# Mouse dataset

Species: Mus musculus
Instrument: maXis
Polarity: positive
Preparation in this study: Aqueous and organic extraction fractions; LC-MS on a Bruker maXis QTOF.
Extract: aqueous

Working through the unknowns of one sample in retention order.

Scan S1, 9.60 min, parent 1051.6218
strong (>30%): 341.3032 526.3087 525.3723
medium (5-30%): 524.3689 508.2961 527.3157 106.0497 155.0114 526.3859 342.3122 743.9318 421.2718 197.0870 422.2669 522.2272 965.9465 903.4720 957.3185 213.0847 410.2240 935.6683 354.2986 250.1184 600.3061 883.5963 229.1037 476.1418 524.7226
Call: Best ion formula, uncertain: C48H97N2O18P2+. This scan alone may not settle the call.

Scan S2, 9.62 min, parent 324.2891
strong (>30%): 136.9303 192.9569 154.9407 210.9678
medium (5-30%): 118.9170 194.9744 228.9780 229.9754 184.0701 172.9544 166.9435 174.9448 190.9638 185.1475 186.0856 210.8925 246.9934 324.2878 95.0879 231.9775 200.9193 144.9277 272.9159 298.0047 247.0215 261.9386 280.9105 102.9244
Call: Best ion formula, uncertain: C20H38NO2+. Some main peaks are unassigned, so the spectrum may be mixed.

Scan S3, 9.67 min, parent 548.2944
strong (>30%): 184.0725 461.2605 341.3029 [C21H41O3+] 462.2634 207.9983
medium (5-30%): 548.2964 [precursor] 104.1061 [C5H14NO+] 194.9986 443.2508 120.9642 282.0344 488.2887 176.9917 [C3H7NaO5P+] 444.2536 367.3172 124.9983 342.3115 [C22H41NNa+] 481.2166 487.2772 [C23H45NaO7P+ loss of CH3NO2] 479.2506 343.3078 496.2415 532.3748 337.2178 185.0747 342.0992 484.2625 400.0518
Call: Best ion formula, uncertain: C24H48NNaO9P+. Estimated probability 0.58.

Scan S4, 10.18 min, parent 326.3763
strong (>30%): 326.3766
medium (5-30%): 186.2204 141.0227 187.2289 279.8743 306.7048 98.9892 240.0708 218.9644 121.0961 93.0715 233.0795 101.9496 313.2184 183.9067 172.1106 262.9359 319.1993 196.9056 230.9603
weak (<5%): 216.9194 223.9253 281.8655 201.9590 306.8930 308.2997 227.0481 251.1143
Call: Best ion formula, uncertain: C22H48N+.

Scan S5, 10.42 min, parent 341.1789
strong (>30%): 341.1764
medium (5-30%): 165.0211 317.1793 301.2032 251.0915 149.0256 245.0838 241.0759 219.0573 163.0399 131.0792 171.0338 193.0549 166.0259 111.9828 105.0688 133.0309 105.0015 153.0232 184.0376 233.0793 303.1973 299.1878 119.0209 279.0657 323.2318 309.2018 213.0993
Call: Small ions: 105.0688 C8H9+.

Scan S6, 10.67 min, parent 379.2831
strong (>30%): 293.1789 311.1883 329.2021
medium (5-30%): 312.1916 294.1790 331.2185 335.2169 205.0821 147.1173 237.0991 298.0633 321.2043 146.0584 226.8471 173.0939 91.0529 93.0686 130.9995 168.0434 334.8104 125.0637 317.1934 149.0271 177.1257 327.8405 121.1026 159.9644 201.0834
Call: Best ion formula, uncertain: C24H35N4+. Some main peaks are unassigned, so the spectrum may be mixed.

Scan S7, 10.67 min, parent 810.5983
strong (>30%): 184.0739 [C12H10NO+]
medium (5-30%): 808.5796 749.5039 625.4971 146.9779 185.0725 129.0953 625.2700 494.8574 604.5270 [C38H70NO4+] 358.2399 239.1035 [C9H20O5P+] 464.8922 528.7059 595.1260 399.7033 512.6799 767.4792 496.3195 [C27H47NO5P+] 523.1696 569.3632 159.0896 271.1468 [C21H19+] 441.1598 691.6023 471.5283 635.6490 215.0968
Call: Likely formula C46H84NO8P ([M+H]+, ion C46H85NO8P+). Class: Glycerophospholipids. Estimated probability 0.76.

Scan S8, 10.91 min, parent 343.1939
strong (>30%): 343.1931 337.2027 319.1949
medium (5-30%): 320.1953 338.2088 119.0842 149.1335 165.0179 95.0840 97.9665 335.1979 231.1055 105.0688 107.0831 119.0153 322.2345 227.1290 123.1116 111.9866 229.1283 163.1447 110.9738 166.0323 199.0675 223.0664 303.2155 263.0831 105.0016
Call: Unassigned.

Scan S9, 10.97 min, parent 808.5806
strong (>30%): 808.5798 [precursor] 146.9809 [C2H5NaO4P+] 749.5034 [C41H75NaO8P+ loss of C3H9N] 625.5165 750.5125 [C41H76NaO8P+•] 184.0729
medium (5-30%): 603.5344 604.5340 626.5153 751.5142 627.5356 [C41H71O4+ loss of C3H13NNaO4P] 465.2348 [C23H39NaO6P+] 623.4876 806.5662 164.9919 [C2H7NaO5P+] 747.4956
weak (<5%): 185.0762 531.2654 477.2329 341.0189 466.2327 [C22H38NNaO6P+] 624.5187 626.6395 147.9869 525.3129 503.3409 559.3167 605.5435
Call: Composition C44H84NNaO8P+; not identified further. Class: Glycerophospholipids. Estimated probability 0.95.

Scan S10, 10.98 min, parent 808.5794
strong (>30%): 808.5817 [precursor] 146.9813 [C2H5NaO4P+] 749.5081 [C41H75NaO8P+ loss of C3H9N] 625.5144 184.0730 626.5209 603.5360
medium (5-30%): 750.5050 [C40H74NNaO8P+ loss of C4H10] 604.5389 751.5166 [C41H77NaO8P+ loss of C3H7N] 627.5190 623.5048 469.2660 465.2378 [C23H39NaO6P+] 806.5701 164.9951 264.2438 454.2307 [C21H38NNaO6P+]
weak (<5%): 506.3819 466.2596 625.5964 371.6875 477.2044 528.3311 752.5055 144.0690 602.5255 263.2360 [C18H31O+]
Call: Composition C44H84NNaO8P+; not identified further. Class: Glycerophospholipids. Estimated probability 0.95.

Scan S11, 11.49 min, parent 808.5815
strong (>30%): 184.0728 808.5795 [precursor] 146.9825 [C4H4O4P+] 625.5164 749.5115
medium (5-30%): 626.5150 750.5076 [C41H76NaO8P+•] 465.2280 604.5280 751.5060 [C40H75NNaO8P+•] 603.5305 806.5687 185.0736 628.8237 665.5850 399.2581 346.0985 186.1239 [C11H17NNa+] 478.3154 107.0848 [C8H11+] 466.2279 [C22H38NNaO6P+] 641.7808 226.1194 532.3368 513.7758 158.0822 213.0898 [C14H13O2+]
weak (<5%): 139.1054
Call: Best ion formula, uncertain: C44H84NNaO8P+. Class: Glycerophospholipids. This scan alone may not settle the call. Estimated probability 0.81.

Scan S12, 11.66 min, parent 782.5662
strong (>30%): 184.0727 [C5H15NO4P+]
medium (5-30%): 146.9813 782.5624 [precursor] 599.4931 597.4696 723.5003 577.5127 [C37H69O4+]
weak (<5%): 641.5773 780.5464 600.5229 265.2597 185.0740 598.4938 470.0259 724.4807 597.3423 133.1014 170.9923 237.0217 467.2083 143.1364 637.0703 640.5663
Call: A weak lead: PC 36:4, C44H80NO8P, [M+H]+. Estimated probability 0.66.

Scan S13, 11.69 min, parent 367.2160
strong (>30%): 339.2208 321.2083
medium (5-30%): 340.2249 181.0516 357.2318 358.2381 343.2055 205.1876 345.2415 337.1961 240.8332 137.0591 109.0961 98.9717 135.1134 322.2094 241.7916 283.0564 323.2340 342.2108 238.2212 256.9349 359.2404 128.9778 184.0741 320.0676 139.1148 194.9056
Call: Losses from the precursor: CO to 339.2208, CH2O2 to 321.2083.

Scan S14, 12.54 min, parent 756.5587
strong (>30%): 184.0726 [C5H15NO4P+] 756.5609
medium (5-30%): 146.9836 [C4H4O4P+] 573.4805
weak (<5%): 300.2941 125.0170 616.5743 754.3970 432.2887 664.7567 185.0775 211.2441 186.0783 571.4597 201.1622 387.4483 392.2857 754.5634 464.7851 107.9743 180.1476 123.1194 502.3271
Call: Likely the lipid PC 34:3 (C42H78NO8P, [M+H]+). This scan alone may not settle the call. Estimated probability 0.70.

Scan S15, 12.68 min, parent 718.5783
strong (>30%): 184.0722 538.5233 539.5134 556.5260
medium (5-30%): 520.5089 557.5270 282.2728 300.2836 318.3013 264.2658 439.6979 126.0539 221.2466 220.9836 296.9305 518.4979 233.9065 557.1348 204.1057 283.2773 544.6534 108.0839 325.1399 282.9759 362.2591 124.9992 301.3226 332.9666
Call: Losses from the precursor: C6H10O5 to 556.5260.

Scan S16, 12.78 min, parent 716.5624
strong (>30%): 264.2679 [C18H34N+] 518.4939 [C34H64NO2+ loss of C6H14O7]
medium (5-30%): 536.5012 [C34H66NO3+ loss of C6H12O6] 184.0713 [C9H12O4+•] 282.2772 [C18H36NO+] 265.2682 252.2687 [C17H34N+] 519.4922 [C38H63+ loss of C2H15NO9] 538.5321 [C38H68N+ loss of C2H10O9] 506.4758 283.2802 698.5506 [C40H76NO8+ loss of H2O] 186.0804 538.4876 60.9489 520.5097 [C34H66NO2+ loss of C6H12O7] 266.2632 537.5069 521.5128 549.8262 492.6553 577.5609 527.5673 309.9479 713.3823 700.5586 267.2839 300.2855
Call: Likely formula C40H77NO9 ([M+H]+, ion C40H78NO9+). Class: Sphingolipids. Estimated probability 0.78.

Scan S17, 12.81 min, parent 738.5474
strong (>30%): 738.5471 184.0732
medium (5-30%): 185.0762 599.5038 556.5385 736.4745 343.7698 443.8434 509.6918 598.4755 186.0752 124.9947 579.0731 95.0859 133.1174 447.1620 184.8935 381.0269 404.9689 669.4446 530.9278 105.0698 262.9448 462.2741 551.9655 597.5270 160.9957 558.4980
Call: Losses from the precursor: C2H8NO4P to 597.5270. Small ions: 105.0698 C8H9+, 95.0859 C7H11+.

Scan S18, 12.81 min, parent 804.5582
strong (>30%): 184.0738 665.5848 [C45H77O3+ loss of CH2NO5P] 146.9809
medium (5-30%): 603.5331 [C39H71O4+] 185.0707 625.5146 749.5106 [C43H74O8P+ loss of C3H5N] 361.2713 [C23H37O3+] 804.5594 447.2861 [C23H44O6P+] 666.5912 [C45H78O3+•] 738.5590 385.2750 604.5432 414.2207 269.0062 164.0125 681.5640 599.4895 283.9972 164.9950 [C4H6O5P+] 747.3345 95.0859 [C7H11+] 675.0020 183.2083 [C13H27+] 546.0944 301.0015 597.5222 [C40H69O3+]
Call: Likely formula C46H78NO8P ([M+H]+, ion C46H79NO8P+). This scan alone may not settle the call. Estimated probability 0.70.

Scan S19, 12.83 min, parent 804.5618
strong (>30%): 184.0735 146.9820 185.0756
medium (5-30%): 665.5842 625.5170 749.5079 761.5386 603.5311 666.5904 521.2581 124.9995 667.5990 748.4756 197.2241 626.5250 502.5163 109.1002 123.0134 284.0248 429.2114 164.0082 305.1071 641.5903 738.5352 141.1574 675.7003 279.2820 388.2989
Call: Small ions: 109.1002 C8H13+.
